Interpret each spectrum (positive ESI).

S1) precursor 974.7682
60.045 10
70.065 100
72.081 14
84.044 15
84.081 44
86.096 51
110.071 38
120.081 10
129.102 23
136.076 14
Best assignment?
By mass alone: 136.076 C8H10NO+, 129.102 C6H13N2O+, 120.081 C8H10N+, 110.071 C5H8N3+, 86.096 C5H12N+, 84.081 C5H10N+, 84.044 C4H6NO+, 72.081 C4H10N+, 70.065 C4H8N+, 60.045 C2H6NO+. Formula: undetermined. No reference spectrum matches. Elutes at 5.0 min.

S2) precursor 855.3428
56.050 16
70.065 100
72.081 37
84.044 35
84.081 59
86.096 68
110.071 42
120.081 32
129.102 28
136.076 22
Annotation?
By mass alone: 136.076 C8H10NO+, 129.102 C6H13N2O+, 120.081 C8H10N+, 110.071 C5H8N3+, 86.096 C5H12N+, 84.081 C5H10N+, 84.044 C4H6NO+, 72.081 C4H10N+, 70.065 C4H8N+, 56.050 C3H6N+. Formula: undetermined. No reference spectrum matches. Elutes at 5.0 min.

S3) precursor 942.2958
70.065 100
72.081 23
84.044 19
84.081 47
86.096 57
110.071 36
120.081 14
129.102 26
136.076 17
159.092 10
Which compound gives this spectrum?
By mass alone: 159.092 C10H11N2+, 136.076 C8H10NO+, 129.102 C6H13N2O+, 120.081 C8H10N+, 110.071 C5H8N3+, 86.096 C5H12N+, 84.081 C5H10N+, 84.044 C4H6NO+, 72.081 C4H10N+, 70.065 C4H8N+. Formula: undetermined. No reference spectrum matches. Elutes at 5.0 min.

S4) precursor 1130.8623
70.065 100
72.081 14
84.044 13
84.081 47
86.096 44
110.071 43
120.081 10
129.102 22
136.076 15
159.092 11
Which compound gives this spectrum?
By mass alone: 159.092 C10H11N2+, 136.076 C8H10NO+, 129.102 C6H13N2O+, 120.081 C8H10N+, 110.071 C5H8N3+, 86.096 C5H12N+, 84.081 C5H10N+, 84.044 C4H6NO+, 72.081 C4H10N+, 70.065 C4H8N+. Formula: undetermined. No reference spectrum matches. Elutes at 5.0 min.

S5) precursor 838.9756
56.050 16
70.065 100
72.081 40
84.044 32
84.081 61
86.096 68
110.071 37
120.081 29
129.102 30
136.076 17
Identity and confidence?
By mass alone: 136.076 C8H10NO+, 129.102 C6H13N2O+, 120.081 C8H10N+, 110.071 C5H8N3+, 86.096 C5H12N+, 84.081 C5H10N+, 84.044 C4H6NO+, 72.081 C4H10N+, 70.065 C4H8N+, 56.050 C3H6N+. Formula: undetermined. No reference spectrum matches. Elutes at 5.0 min.

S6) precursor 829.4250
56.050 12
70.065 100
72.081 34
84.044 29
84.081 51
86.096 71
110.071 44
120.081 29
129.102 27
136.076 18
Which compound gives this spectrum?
By mass alone: 136.076 C8H10NO+, 129.102 C6H13N2O+, 120.081 C8H10N+, 110.071 C5H8N3+, 86.096 C5H12N+, 84.081 C5H10N+, 84.044 C4H6NO+, 72.081 C4H10N+, 70.065 C4H8N+, 56.050 C3H6N+. Formula: undetermined. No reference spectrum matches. Elutes at 5.0 min.

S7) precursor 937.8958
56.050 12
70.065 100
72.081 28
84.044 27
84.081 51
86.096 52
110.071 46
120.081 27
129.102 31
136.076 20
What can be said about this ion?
By mass alone: 136.076 C8H10NO+, 129.102 C6H13N2O+, 120.081 C8H10N+, 110.071 C5H8N3+, 86.096 C5H12N+, 84.081 C5H10N+, 84.044 C4H6NO+, 72.081 C4H10N+, 70.065 C4H8N+, 56.050 C3H6N+. Formula: undetermined. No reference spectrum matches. Elutes at 5.0 min.

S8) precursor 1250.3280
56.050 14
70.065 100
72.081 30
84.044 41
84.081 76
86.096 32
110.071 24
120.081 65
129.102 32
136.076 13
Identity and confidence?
By mass alone: 136.076 C8H10NO+, 129.102 C6H13N2O+, 120.081 C8H10N+, 110.071 C5H8N3+, 86.096 C5H12N+, 84.081 C5H10N+, 84.044 C4H6NO+, 72.081 C4H10N+, 70.065 C4H8N+, 56.050 C3H6N+. Formula: undetermined. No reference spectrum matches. Elutes at 5.0 min.

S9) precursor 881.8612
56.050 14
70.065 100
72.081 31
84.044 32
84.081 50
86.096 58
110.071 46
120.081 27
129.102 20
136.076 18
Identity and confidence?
By mass alone: 136.076 C8H10NO+, 129.102 C6H13N2O+, 120.081 C8H10N+, 110.071 C5H8N3+, 86.096 C5H12N+, 84.081 C5H10N+, 84.044 C4H6NO+, 72.081 C4H10N+, 70.065 C4H8N+, 56.050 C3H6N+. Formula: undetermined. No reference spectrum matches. Elutes at 5.0 min.

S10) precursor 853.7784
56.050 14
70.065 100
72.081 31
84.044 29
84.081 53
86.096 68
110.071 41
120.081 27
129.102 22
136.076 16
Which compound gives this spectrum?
By mass alone: 136.076 C8H10NO+, 129.102 C6H13N2O+, 120.081 C8H10N+, 110.071 C5H8N3+, 86.096 C5H12N+, 84.081 C5H10N+, 84.044 C4H6NO+, 72.081 C4H10N+, 70.065 C4H8N+, 56.050 C3H6N+. Formula: undetermined. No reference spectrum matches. Elutes at 5.0 min.

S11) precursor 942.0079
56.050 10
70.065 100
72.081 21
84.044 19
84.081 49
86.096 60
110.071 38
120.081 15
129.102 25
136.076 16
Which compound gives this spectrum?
By mass alone: 136.076 C8H10NO+, 129.102 C6H13N2O+, 120.081 C8H10N+, 110.071 C5H8N3+, 86.096 C5H12N+, 84.081 C5H10N+, 84.044 C4H6NO+, 72.081 C4H10N+, 70.065 C4H8N+, 56.050 C3H6N+. Formula: undetermined. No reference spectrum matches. Elutes at 5.0 min.

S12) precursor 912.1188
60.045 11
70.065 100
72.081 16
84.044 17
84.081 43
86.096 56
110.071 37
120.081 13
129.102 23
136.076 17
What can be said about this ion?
By mass alone: 136.076 C8H10NO+, 129.102 C6H13N2O+, 120.081 C8H10N+, 110.071 C5H8N3+, 86.096 C5H12N+, 84.081 C5H10N+, 84.044 C4H6NO+, 72.081 C4H10N+, 70.065 C4H8N+, 60.045 C2H6NO+. Formula: undetermined. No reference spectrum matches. Elutes at 5.0 min.

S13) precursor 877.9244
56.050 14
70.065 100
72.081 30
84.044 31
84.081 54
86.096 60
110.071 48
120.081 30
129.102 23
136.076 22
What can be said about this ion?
By mass alone: 136.076 C8H10NO+, 129.102 C6H13N2O+, 120.081 C8H10N+, 110.071 C5H8N3+, 86.096 C5H12N+, 84.081 C5H10N+, 84.044 C4H6NO+, 72.081 C4H10N+, 70.065 C4H8N+, 56.050 C3H6N+. Formula: undetermined. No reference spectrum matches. Elutes at 5.0 min.

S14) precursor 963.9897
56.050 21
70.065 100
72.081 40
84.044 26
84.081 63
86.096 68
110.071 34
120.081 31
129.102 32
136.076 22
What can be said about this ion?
By mass alone: 136.076 C8H10NO+, 129.102 C6H13N2O+, 120.081 C8H10N+, 110.071 C5H8N3+, 86.096 C5H12N+, 84.081 C5H10N+, 84.044 C4H6NO+, 72.081 C4H10N+, 70.065 C4H8N+, 56.050 C3H6N+. Formula: undetermined. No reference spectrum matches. Elutes at 5.0 min.

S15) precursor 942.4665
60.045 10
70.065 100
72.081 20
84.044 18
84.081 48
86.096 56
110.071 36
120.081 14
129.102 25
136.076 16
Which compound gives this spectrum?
By mass alone: 136.076 C8H10NO+, 129.102 C6H13N2O+, 120.081 C8H10N+, 110.071 C5H8N3+, 86.096 C5H12N+, 84.081 C5H10N+, 84.044 C4H6NO+, 72.081 C4H10N+, 70.065 C4H8N+, 60.045 C2H6NO+. Formula: undetermined. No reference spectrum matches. Elutes at 5.0 min.

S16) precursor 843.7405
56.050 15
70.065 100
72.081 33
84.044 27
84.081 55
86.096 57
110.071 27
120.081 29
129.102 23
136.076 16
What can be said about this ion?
By mass alone: 136.076 C8H10NO+, 129.102 C6H13N2O+, 120.081 C8H10N+, 110.071 C5H8N3+, 86.096 C5H12N+, 84.081 C5H10N+, 84.044 C4H6NO+, 72.081 C4H10N+, 70.065 C4H8N+, 56.050 C3H6N+. Formula: undetermined. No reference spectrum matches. Elutes at 5.0 min.

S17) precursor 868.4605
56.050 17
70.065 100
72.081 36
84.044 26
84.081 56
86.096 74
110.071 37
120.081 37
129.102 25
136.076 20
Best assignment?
By mass alone: 136.076 C8H10NO+, 129.102 C6H13N2O+, 120.081 C8H10N+, 110.071 C5H8N3+, 86.096 C5H12N+, 84.081 C5H10N+, 84.044 C4H6NO+, 72.081 C4H10N+, 70.065 C4H8N+, 56.050 C3H6N+. Formula: undetermined. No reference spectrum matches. Elutes at 5.0 min.

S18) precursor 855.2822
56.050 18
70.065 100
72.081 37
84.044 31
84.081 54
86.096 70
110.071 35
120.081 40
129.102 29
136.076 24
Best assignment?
By mass alone: 136.076 C8H10NO+, 129.102 C6H13N2O+, 120.081 C8H10N+, 110.071 C5H8N3+, 86.096 C5H12N+, 84.081 C5H10N+, 84.044 C4H6NO+, 72.081 C4H10N+, 70.065 C4H8N+, 56.050 C3H6N+. Formula: undetermined. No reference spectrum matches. Elutes at 5.0 min.

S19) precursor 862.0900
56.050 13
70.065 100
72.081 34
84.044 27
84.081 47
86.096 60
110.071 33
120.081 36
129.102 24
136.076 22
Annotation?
By mass alone: 136.076 C8H10NO+, 129.102 C6H13N2O+, 120.081 C8H10N+, 110.071 C5H8N3+, 86.096 C5H12N+, 84.081 C5H10N+, 84.044 C4H6NO+, 72.081 C4H10N+, 70.065 C4H8N+, 56.050 C3H6N+. Formula: undetermined. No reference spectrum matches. Elutes at 5.0 min.

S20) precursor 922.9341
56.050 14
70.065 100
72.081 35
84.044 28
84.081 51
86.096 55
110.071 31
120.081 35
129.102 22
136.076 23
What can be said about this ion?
By mass alone: 136.076 C8H10NO+, 129.102 C6H13N2O+, 120.081 C8H10N+, 110.071 C5H8N3+, 86.096 C5H12N+, 84.081 C5H10N+, 84.044 C4H6NO+, 72.081 C4H10N+, 70.065 C4H8N+, 56.050 C3H6N+. Formula: undetermined. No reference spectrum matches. Elutes at 5.0 min.

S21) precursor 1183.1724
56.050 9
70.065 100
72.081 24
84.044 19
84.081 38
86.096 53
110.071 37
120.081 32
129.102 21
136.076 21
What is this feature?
By mass alone: 136.076 C8H10NO+, 129.102 C6H13N2O+, 120.081 C8H10N+, 110.071 C5H8N3+, 86.096 C5H12N+, 84.081 C5H10N+, 84.044 C4H6NO+, 72.081 C4H10N+, 70.065 C4H8N+, 56.050 C3H6N+. Formula: undetermined. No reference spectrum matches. Elutes at 5.0 min.

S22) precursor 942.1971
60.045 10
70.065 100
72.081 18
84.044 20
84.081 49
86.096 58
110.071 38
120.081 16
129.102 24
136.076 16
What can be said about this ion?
By mass alone: 136.076 C8H10NO+, 129.102 C6H13N2O+, 120.081 C8H10N+, 110.071 C5H8N3+, 86.096 C5H12N+, 84.081 C5H10N+, 84.044 C4H6NO+, 72.081 C4H10N+, 70.065 C4H8N+, 60.045 C2H6NO+. Formula: undetermined. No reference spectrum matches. Elutes at 5.0 min.

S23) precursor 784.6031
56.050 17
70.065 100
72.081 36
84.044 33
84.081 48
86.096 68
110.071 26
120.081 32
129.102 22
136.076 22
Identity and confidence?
By mass alone: 136.076 C8H10NO+, 129.102 C6H13N2O+, 120.081 C8H10N+, 110.071 C5H8N3+, 86.096 C5H12N+, 84.081 C5H10N+, 84.044 C4H6NO+, 72.081 C4H10N+, 70.065 C4H8N+, 56.050 C3H6N+. Formula: undetermined. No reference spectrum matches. Elutes at 5.0 min.

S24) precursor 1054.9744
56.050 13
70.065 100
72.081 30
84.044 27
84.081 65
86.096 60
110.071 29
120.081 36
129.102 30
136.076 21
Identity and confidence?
By mass alone: 136.076 C8H10NO+, 129.102 C6H13N2O+, 120.081 C8H10N+, 110.071 C5H8N3+, 86.096 C5H12N+, 84.081 C5H10N+, 84.044 C4H6NO+, 72.081 C4H10N+, 70.065 C4H8N+, 56.050 C3H6N+. Formula: undetermined. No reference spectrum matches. Elutes at 5.0 min.

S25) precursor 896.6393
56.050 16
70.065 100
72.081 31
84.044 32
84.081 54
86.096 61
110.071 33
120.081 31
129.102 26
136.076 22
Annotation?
By mass alone: 136.076 C8H10NO+, 129.102 C6H13N2O+, 120.081 C8H10N+, 110.071 C5H8N3+, 86.096 C5H12N+, 84.081 C5H10N+, 84.044 C4H6NO+, 72.081 C4H10N+, 70.065 C4H8N+, 56.050 C3H6N+. Formula: undetermined. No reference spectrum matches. Elutes at 5.0 min.

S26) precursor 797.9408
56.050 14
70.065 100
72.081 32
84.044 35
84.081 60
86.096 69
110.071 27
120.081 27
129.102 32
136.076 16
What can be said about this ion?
By mass alone: 136.076 C8H10NO+, 129.102 C6H13N2O+, 120.081 C8H10N+, 110.071 C5H8N3+, 86.096 C5H12N+, 84.081 C5H10N+, 84.044 C4H6NO+, 72.081 C4H10N+, 70.065 C4H8N+, 56.050 C3H6N+. Formula: undetermined. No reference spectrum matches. Elutes at 5.0 min.

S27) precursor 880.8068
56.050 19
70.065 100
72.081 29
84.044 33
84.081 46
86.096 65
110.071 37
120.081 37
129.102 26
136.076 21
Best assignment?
By mass alone: 136.076 C8H10NO+, 129.102 C6H13N2O+, 120.081 C8H10N+, 110.071 C5H8N3+, 86.096 C5H12N+, 84.081 C5H10N+, 84.044 C4H6NO+, 72.081 C4H10N+, 70.065 C4H8N+, 56.050 C3H6N+. Formula: undetermined. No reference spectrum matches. Elutes at 5.1 min.

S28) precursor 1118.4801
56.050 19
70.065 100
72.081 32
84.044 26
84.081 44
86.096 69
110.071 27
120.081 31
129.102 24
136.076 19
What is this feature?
By mass alone: 136.076 C8H10NO+, 129.102 C6H13N2O+, 120.081 C8H10N+, 110.071 C5H8N3+, 86.096 C5H12N+, 84.081 C5H10N+, 84.044 C4H6NO+, 72.081 C4H10N+, 70.065 C4H8N+, 56.050 C3H6N+. Formula: undetermined. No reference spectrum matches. Elutes at 5.1 min.

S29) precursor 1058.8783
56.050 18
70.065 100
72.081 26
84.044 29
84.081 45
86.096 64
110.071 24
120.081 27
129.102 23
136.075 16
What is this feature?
By mass alone: 136.075 C8H10NO+, 129.102 C6H13N2O+, 120.081 C8H10N+, 110.071 C5H8N3+, 86.096 C5H12N+, 84.081 C5H10N+, 84.044 C4H6NO+, 72.081 C4H10N+, 70.065 C4H8N+, 56.050 C3H6N+. Formula: undetermined. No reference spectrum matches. Elutes at 5.1 min.

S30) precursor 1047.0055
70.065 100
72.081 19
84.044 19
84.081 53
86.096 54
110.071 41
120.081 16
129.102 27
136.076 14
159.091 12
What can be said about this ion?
By mass alone: 159.091 C10H11N2+, 136.076 C8H10NO+, 129.102 C6H13N2O+, 120.081 C8H10N+, 110.071 C5H8N3+, 86.096 C5H12N+, 84.081 C5H10N+, 84.044 C4H6NO+, 72.081 C4H10N+, 70.065 C4H8N+. Formula: undetermined. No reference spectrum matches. Elutes at 5.1 min.

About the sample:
Sample origin: Mus musculus
Instrument: Q Exactive
Material: cecum
Genotype: Baat knockout
Extract: 70% methanol
Study: BAAT knockout mouse metabolome
Tags: Mouse, bile acid, BAAT
